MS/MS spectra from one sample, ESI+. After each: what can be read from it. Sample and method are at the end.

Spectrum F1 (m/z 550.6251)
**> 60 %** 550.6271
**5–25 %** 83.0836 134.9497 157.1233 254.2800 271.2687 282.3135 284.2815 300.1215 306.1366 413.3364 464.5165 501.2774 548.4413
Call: Tentative composition C38H80N+. This scan alone may not settle the call. Some main peaks are unassigned, so the spectrum may be mixed. RT 12.2 min.

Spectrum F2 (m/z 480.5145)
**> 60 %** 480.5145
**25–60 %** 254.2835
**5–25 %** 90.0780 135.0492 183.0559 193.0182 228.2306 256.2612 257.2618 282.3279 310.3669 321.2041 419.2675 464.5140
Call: Tentative composition C32H66NO+. RT 11.0 min.

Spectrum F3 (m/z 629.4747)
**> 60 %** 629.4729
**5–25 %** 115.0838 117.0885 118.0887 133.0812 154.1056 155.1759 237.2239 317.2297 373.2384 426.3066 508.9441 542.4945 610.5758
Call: Tentative composition C37H66NaO6+. Another ion of the same compound would help confirm this. RT 11.3 min.

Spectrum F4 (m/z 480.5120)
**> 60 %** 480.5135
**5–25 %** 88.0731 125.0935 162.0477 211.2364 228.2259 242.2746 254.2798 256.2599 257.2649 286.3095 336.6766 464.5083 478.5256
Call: Tentative composition C32H66NO+. This scan alone may not settle the call. RT 11.6 min.

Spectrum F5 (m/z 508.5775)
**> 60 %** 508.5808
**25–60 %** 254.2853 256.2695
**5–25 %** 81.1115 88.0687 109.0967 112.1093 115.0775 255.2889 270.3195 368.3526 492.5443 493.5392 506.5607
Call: Tentative composition C35H74N+. This scan alone may not settle the call. RT 11.5 min.

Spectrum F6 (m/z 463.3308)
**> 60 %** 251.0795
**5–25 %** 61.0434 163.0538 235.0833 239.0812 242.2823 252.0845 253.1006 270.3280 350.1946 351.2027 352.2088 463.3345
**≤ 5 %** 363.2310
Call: Tentative composition C30H43N2O2+. RT 11.3 min.
Ranked candidates for C30H42N2O2 [M+H]+: 1,4-bis(octylamino)anthracene-9,10-dione, CCCCCCCCNc1ccc(NCCCCCCCC)c2c1C(=O)c1ccccc1C2=O 38% | 1,4-bis(2-ethylhexylamino)anthracene-9,10-dione, CCCCC(CC)CNc1ccc(NCC(CC)CCCC)c2c1C(=O)c1ccccc1C2=O 11% | other 51%
Peak assignments: m/z 463.3345 C30H43N2O2+ (precursor) | m/z 363.2310 C25H31O2+ | m/z 351.2027 C22H27N2O2+ | m/z 253.1006 C20H13+ | m/z 251.0795 C15H11N2O2+ | m/z 242.2823 C16H36N+ | m/z 239.0812 C14H11N2O2+ | m/z 163.0538 C13H7+

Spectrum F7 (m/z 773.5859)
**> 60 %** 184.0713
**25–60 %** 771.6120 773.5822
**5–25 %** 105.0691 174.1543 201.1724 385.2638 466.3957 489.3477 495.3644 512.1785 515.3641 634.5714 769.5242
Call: A weak lead: PC 34:3, C42H78NO8P, [M+NH4]+. This scan alone may not settle the call. RT 11.9 min.
Peak assignments: m/z 773.5822 C42H82N2O8P+ (precursor) | m/z 105.0691 C8H9+

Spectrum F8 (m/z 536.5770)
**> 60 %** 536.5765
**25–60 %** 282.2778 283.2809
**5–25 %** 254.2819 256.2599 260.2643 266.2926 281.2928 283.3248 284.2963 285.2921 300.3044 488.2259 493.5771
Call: Tentative composition C36H74NO+. RT 11.1 min.

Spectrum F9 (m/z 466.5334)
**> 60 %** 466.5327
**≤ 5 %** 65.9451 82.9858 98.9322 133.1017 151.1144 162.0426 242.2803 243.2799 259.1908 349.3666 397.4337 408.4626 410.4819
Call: Tentative composition C32H68N+. This scan alone may not settle the call. RT 12.2 min.

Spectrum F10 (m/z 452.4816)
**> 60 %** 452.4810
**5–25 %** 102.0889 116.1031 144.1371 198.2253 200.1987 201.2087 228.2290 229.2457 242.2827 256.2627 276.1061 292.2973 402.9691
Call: Tentative composition C30H62NO+. RT 11.1 min.

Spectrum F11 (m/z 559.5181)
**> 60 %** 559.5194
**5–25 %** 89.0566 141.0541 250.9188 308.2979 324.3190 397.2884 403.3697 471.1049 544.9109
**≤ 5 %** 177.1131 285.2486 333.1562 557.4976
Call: The ion is C34H68N2NaO2+. Another ion of the same compound would help confirm this. RT 10.6 min.

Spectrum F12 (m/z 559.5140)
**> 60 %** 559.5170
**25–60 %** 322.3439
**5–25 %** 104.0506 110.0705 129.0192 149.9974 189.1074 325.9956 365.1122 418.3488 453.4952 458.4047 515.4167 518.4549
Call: Tentative composition C34H68N2NaO2+. Another ion of the same compound would help confirm this. RT 11.5 min.

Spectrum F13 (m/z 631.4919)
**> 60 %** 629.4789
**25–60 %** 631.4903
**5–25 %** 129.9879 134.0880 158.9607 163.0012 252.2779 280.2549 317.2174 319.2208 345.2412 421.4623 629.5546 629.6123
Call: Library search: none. Formula: undetermined. RT 11.2 min.

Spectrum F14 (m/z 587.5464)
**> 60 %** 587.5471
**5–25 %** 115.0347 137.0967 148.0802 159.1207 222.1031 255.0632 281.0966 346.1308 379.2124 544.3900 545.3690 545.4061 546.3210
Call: Tentative composition C36H72N2NaO2+. Another ion of the same compound would help confirm this. RT 10.5 min.

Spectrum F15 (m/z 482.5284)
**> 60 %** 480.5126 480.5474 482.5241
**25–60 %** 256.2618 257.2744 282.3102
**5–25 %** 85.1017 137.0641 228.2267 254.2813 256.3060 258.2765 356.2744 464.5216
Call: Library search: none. Formula: undetermined. By mass alone: 85.1017 C6H13+. RT 11.7 min.

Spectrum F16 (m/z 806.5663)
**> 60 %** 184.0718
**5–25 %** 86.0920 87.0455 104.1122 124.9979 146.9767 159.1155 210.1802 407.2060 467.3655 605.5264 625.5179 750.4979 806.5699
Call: Likely formula C46H80NO8P ([M+H]+, ion C46H81NO8P+). RT 12.0 min.
Peak assignments: m/z 806.5699 C46H81NO8P+ (precursor) | m/z 750.4979 C42H73NO8P+ | m/z 467.3655 C28H52O3P+ | m/z 159.1155 C12H15+

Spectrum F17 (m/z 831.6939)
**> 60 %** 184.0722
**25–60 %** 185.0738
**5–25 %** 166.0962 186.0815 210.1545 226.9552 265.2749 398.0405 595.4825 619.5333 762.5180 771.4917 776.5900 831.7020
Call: Tentative composition C47H96N2O7P+. RT 10.4 min.
Peak assignments: m/z 831.7020 C47H96N2O7P+ (precursor) | m/z 595.4825 C31H68N2O6P+

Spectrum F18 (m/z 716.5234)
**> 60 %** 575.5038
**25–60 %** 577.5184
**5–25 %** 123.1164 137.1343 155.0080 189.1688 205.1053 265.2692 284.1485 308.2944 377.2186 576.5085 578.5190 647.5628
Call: Tentative composition C39H75NO8P+. RT 11.2 min.
Peak assignments: m/z 577.5184 C37H69O4+ | m/z 575.5038 C37H67O4+ | m/z 308.2944 C20H38NO+ | m/z 284.1485 C14H22NO5+ | m/z 205.1053 C9H17O5+ | m/z 123.1164 C9H15+

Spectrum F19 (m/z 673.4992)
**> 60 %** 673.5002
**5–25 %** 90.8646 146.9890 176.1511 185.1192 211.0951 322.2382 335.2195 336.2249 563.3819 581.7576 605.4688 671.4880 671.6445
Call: Tentative composition C39H70NaO7+. Another ion of the same compound would help confirm this. RT 10.5 min.

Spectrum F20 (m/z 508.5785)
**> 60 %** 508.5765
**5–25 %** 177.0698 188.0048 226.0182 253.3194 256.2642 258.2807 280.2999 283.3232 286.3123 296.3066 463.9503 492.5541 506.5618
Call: Tentative composition C35H74N+. This scan alone may not settle the call. RT 12.1 min.

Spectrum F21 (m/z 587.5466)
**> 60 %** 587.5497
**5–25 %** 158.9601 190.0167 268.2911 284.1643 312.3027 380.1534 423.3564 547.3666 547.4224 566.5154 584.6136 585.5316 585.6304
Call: The ion is C36H72N2NaO2+. Another ion of the same compound would help confirm this. RT 11.6 min.

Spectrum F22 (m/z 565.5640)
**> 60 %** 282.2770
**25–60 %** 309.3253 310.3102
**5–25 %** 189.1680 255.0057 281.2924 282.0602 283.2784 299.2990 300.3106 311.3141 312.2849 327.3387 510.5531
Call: [M+H]+ of C36H72N2O2; probably N-[2-(hexadecanoylamino)ethyl]octadecanamide, CCCCCCCCCCCCCCCCCC(=O)NCCNC(=O)CCCCCCCCCCCCCCC or a near isomer. Class: Fatty Acyls. This scan alone may not settle the call. RT 10.8 min.
Ranked candidates for C36H72N2O2 [M+H]+: N-[2-(hexadecanoylamino)ethyl]octadecanamide, CCCCCCCCCCCCCCCCCC(=O)NCCNC(=O)CCCCCCCCCCCCCCC 73% | other 27%
Peak assignments: m/z 327.3387 C20H43N2O+ | m/z 310.3102 C20H40NO+ | m/z 309.3253 C20H41N2+ | m/z 282.2770 C18H36NO+ | m/z 281.2924 C18H37N2+

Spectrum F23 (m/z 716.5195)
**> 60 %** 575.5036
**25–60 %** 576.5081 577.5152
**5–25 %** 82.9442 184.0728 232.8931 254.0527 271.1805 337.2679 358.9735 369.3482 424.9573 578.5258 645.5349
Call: Tentative composition C39H75NO8P+. RT 11.7 min.

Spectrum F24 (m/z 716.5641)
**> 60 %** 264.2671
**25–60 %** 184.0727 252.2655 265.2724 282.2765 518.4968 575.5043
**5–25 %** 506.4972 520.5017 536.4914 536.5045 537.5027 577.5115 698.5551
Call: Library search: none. Formula: undetermined. Mass differences fit H2O to 698.5551. RT 10.6 min.

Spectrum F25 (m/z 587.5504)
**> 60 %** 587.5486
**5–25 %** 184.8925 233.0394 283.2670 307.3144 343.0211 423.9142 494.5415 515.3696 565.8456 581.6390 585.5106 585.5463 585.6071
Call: Tentative composition C36H72N2NaO2+. Another ion of the same compound would help confirm this. RT 11.2 min.

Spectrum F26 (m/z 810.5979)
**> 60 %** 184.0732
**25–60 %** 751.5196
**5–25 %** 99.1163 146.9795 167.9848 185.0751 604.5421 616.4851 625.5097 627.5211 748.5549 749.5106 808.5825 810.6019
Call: Likely formula C46H84NO8P ([M+H]+, ion C46H85NO8P+). RT 11.5 min.
Peak assignments: m/z 810.6019 C46H85NO8P+ (precursor) | m/z 751.5196 C43H76O8P+ | m/z 748.5549 C44H79NO6P+ | m/z 625.5097 C34H74O7P+ | m/z 616.4851 C38H67NO3P+ | m/z 604.5421 C35H75NO4P+ | m/z 99.1163 C7H15+

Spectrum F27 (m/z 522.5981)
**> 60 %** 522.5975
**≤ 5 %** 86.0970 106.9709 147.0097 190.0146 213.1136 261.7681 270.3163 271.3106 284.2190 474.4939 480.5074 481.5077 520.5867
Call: Tentative composition C36H76N+. RT 11.3 min.

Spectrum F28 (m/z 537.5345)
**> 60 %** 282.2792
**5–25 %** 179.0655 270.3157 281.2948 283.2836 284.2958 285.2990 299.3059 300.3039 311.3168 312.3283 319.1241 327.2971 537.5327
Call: Tentative composition C34H69N2O2+. This scan alone may not settle the call. RT 10.6 min.
Ranked candidates for C34H68N2O2 [M+H]+: N-[2-(hexadecanoylamino)ethyl]hexadecanamide, CCCCCCCCCCCCCCCC(=O)NCCNC(=O)CCCCCCCCCCCCCCC 24% | 2-hexyl-N-[2-(2-hexyldecanoylamino)ethyl]decanamide, CCCCCCCCC(CCCCCC)C(=O)NCCNC(=O)C(CCCCCC)CCCCCCCC 3% | other 73%
Peak assignments: m/z 537.5327 C34H69N2O2+ (precursor) | m/z 327.2971 C19H39N2O2+ | m/z 299.3059 C18H39N2O+ | m/z 284.2958 C18H38NO+ | m/z 282.2792 C18H36NO+ | m/z 281.2948 C18H37N2+ | m/z 270.3157 C18H40N+

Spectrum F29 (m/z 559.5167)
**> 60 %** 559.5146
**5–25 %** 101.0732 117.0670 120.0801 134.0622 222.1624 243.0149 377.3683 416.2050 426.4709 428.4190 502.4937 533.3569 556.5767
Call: Tentative composition C34H68N2NaO2+. Another ion of the same compound would help confirm this. RT 11.1 min.

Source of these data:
Species named by the depositors: Homo sapiens
Acquired on: maXis
Preparation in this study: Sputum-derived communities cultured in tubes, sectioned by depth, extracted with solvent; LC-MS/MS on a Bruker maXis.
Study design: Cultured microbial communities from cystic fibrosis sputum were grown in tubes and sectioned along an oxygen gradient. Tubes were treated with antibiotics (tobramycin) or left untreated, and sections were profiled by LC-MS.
Material: sputum culture section
Study: 3D WinCF Tubes
